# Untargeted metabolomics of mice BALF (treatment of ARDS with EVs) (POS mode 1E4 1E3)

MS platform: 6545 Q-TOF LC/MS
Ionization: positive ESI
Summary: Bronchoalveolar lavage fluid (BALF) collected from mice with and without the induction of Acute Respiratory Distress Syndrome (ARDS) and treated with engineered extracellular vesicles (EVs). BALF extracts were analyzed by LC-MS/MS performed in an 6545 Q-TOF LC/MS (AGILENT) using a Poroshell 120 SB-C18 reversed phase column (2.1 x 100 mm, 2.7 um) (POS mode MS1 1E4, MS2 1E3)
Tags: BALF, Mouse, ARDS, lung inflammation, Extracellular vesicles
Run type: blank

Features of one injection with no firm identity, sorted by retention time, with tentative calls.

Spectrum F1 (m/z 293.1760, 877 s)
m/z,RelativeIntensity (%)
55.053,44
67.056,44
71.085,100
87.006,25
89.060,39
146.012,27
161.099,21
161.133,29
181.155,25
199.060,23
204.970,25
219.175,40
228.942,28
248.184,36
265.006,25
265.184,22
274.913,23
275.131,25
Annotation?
Precursor loses C2H2O3 to 219.175, C5H8O4 to 161.133. Candidate ion formulas, none certain: C17H25O4+ 0.21.

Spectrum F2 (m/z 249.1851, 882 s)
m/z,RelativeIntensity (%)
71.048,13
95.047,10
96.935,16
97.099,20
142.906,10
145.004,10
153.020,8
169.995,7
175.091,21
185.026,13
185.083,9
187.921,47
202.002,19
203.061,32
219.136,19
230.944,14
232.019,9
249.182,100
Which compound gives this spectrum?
Best ion formula, uncertain: C14H26NaO2+. This ion alone may not settle the call. Much of the strong signal is not assigned to this ion.

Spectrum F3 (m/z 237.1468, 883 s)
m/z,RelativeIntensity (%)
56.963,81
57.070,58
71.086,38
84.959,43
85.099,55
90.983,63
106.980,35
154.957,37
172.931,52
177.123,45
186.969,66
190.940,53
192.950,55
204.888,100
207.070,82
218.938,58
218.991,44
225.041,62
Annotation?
Precursor loses C2H4O2 to 177.123.

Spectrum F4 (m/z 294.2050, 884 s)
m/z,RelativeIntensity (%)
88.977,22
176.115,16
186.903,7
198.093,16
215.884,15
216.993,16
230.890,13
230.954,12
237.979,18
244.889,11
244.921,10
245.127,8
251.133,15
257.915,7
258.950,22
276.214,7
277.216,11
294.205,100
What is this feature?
Best ion formula, uncertain: C17H28NO3+. A better scan would help confirm this. Much of the strong signal is not assigned to this ion.

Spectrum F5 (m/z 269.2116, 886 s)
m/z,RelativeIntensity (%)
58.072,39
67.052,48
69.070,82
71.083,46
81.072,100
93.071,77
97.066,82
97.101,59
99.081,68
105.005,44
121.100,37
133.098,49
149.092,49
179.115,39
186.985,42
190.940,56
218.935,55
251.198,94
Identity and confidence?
Composition C16H29O3+; not identified further. Much of the strong signal is not assigned to this ion.

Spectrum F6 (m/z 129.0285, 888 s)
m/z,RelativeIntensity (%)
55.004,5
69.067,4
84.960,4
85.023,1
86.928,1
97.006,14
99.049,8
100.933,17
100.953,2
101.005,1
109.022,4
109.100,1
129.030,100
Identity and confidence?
Best ion formula, uncertain: C4H5N2O3+. A better scan would help confirm this.

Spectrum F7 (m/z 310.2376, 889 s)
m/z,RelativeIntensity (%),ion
83.087,4,C6H11+
84.956,9,
88.978,5,
97.098,10,
127.966,7,
137.097,9,C9H13O+ (loss of C9H19NO2)
137.131,6,
153.090,4,C9H13O2+ (loss of C9H19NO)
173.003,8,
175.914,4,
214.908,9,
222.131,4,
252.103,3,
260.146,8,
278.212,100,C17H28NO2+ (loss of CH4O)
292.933,4,
293.214,5,C18H29O3+ (loss of NH3)
310.234,29,C18H32NO3+ (precursor)
What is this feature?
Best ion formula, uncertain: C18H32NO3+. (p = 0.58)

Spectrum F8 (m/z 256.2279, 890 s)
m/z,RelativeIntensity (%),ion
55.054,68,C4H7+
56.963,28,
57.071,46,C4H9+ (loss of C11H21NO2)
69.068,55,
71.048,26,C4H7O+ (loss of C11H23NO)
81.069,49,C6H9+ (loss of C9H21NO2)
83.086,26,C6H11+ (loss of C9H19NO2)
93.069,27,C7H9+ (loss of C8H21NO2)
95.086,100,C7H11+ (loss of C8H19NO2)
97.101,52,C7H13+ (loss of C8H17NO2)
105.069,44,C8H9+ (loss of C7H21NO2)
108.072,22,
109.101,71,C8H13+ (loss of C7H17NO2)
111.116,39,C8H15+ (loss of C7H15NO2)
125.095,40,C8H13O+ (loss of C7H17NO)
133.102,36,C10H13+ (loss of C5H17NO2)
147.120,19,
181.161,26,
Best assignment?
C15H30NO2+; most likely C15H26O2 as [M+NH4]+. No structure assigned. (p = 0.84)

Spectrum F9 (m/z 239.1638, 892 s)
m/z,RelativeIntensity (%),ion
55.053,23,C4H7+ (loss of C10H16O3)
56.964,21,
57.070,100,C4H9+ (loss of C10H14O3)
59.049,20,C3H7O+ (loss of C11H16O2)
81.071,51,C6H9+ (loss of C8H14O3)
90.975,17,
97.102,26,C7H13+ (loss of C7H10O3)
109.101,53,C8H13+ (loss of C6H10O3)
123.116,53,C9H15+ (loss of C5H8O3)
133.103,23,C10H13+ (loss of C4H10O3)
137.098,19,
139.110,13,
163.075,24,
163.970,16,
177.160,14,
193.161,46,
206.955,24,
239.164,16,C14H23O3+ (precursor)
Identity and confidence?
Best ion formula, uncertain: C14H23O3+. (p = 0.87)

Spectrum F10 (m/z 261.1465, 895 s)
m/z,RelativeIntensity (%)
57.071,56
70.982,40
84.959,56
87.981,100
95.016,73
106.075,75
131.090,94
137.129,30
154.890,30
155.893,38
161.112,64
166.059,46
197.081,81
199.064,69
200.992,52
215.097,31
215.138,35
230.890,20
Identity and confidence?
Best ion formula, uncertain: C14H22NaO3+. This ion alone may not settle the call. Much of the strong signal is not assigned to this ion.

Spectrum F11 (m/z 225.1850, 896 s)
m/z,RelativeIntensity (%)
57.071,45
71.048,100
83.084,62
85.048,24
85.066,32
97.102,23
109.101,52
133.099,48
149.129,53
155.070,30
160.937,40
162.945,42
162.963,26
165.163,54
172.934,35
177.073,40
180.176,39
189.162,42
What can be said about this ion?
Best ion formula, uncertain: C14H25O2+. Much of the strong signal is not assigned to this ion.

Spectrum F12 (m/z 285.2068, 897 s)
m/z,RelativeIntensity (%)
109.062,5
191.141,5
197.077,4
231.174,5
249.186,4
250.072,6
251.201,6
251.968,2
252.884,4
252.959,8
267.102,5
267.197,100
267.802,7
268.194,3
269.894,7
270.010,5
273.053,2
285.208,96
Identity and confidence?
Precursor loses H2O to 267.197. Candidate ion formulas, none certain: C16H29O4+ 0.81. If right, neutral C16H28O4, [M+H]+. Under C16H29O4+: fragment formulas: 267.197 C16H27O3+, 231.174 C16H23O+.

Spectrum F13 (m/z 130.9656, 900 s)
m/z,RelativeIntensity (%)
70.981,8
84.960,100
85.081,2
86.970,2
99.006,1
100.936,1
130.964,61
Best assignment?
Likely inorganic or metal-containing ion. A better scan would help confirm this. (p = 0.78)

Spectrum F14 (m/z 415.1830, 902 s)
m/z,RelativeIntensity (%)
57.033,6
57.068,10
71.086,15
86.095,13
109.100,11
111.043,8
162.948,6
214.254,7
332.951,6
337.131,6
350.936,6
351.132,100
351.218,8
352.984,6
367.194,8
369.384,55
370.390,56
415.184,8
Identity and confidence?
Unknown.

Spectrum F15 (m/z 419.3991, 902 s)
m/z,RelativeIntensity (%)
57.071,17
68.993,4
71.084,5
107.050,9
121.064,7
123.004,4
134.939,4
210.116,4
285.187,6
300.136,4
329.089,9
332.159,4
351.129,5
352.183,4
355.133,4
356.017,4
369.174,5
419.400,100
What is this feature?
Best ion formula, uncertain: C25H52N2NaO+. This ion alone may not settle the call.
